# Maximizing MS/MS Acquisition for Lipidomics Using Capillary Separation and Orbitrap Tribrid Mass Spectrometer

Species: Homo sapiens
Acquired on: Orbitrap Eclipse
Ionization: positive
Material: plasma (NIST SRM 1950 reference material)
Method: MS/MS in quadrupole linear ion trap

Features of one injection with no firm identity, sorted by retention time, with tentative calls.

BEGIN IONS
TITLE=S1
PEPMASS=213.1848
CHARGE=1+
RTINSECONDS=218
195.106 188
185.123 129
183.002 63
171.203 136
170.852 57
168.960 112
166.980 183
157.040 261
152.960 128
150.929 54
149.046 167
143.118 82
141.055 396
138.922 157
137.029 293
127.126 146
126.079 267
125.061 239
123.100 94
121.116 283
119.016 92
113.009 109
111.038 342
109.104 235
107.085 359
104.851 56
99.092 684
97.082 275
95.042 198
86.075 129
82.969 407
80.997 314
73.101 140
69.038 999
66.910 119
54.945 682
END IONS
Ion formula probably C13H25O2+. Some main peaks are unassigned, so the spectrum may be mixed.

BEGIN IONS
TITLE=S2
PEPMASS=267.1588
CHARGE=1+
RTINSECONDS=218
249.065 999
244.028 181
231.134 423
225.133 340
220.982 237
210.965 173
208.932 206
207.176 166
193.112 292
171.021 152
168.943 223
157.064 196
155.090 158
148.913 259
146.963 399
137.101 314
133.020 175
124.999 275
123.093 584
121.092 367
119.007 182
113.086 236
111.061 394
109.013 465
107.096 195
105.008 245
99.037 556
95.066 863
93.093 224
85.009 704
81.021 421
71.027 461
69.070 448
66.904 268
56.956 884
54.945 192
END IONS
Ion formula probably C15H23O4+. This scan alone may not settle the call. Some main peaks are unassigned, so the spectrum may be mixed.

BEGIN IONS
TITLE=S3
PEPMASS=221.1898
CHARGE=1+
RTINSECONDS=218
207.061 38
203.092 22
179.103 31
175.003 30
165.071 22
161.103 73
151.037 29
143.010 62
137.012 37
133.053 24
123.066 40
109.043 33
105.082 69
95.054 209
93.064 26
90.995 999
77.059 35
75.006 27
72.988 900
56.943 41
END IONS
Ion formula probably C15H25O+. This scan alone may not settle the call. Some main peaks are unassigned, so the spectrum may be mixed.

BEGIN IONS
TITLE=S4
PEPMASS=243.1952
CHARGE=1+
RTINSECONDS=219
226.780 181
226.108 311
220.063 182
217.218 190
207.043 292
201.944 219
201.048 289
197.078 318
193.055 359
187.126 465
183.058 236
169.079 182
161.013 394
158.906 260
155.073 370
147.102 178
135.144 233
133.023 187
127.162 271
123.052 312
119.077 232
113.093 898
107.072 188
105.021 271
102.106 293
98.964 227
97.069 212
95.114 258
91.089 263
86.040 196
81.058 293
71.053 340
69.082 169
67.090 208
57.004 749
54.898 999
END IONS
Ion formula probably C14H27O3+. Another ion of the same compound would help confirm this. Some main peaks are unassigned, so the spectrum may be mixed.

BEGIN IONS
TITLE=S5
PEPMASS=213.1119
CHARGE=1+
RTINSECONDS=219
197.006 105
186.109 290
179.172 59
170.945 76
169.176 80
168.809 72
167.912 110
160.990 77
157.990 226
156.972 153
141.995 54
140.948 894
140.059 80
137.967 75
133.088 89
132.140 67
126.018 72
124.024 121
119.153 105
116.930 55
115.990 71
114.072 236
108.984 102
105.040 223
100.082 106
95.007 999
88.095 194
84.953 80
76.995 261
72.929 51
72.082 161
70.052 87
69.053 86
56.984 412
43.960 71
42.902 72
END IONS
Ion formula probably C11H17O4+. Another ion of the same compound would help confirm this. Some main peaks are unassigned, so the spectrum may be mixed.

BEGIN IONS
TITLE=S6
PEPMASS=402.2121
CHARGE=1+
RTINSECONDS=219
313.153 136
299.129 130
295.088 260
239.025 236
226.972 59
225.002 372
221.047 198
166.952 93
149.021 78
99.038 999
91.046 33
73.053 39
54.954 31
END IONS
Likely siloxane background ion. This scan alone may not settle the call. Estimated probability 0.93.

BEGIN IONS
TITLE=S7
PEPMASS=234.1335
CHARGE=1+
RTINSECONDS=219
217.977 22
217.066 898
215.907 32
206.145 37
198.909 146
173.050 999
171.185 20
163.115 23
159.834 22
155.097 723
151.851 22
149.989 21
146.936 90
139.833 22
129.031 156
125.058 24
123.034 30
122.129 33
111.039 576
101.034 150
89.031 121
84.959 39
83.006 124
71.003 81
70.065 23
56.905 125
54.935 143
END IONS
Ion formula probably C10H20NO5+. This scan alone may not settle the call. Some main peaks are unassigned, so the spectrum may be mixed.

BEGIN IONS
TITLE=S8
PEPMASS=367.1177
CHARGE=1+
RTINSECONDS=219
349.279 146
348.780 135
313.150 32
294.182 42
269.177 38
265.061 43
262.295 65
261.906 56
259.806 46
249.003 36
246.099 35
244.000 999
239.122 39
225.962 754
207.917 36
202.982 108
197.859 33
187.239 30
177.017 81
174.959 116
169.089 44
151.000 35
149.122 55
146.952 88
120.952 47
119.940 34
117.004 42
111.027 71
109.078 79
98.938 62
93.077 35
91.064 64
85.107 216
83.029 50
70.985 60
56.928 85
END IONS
Ion formula probably C21H19O6+.
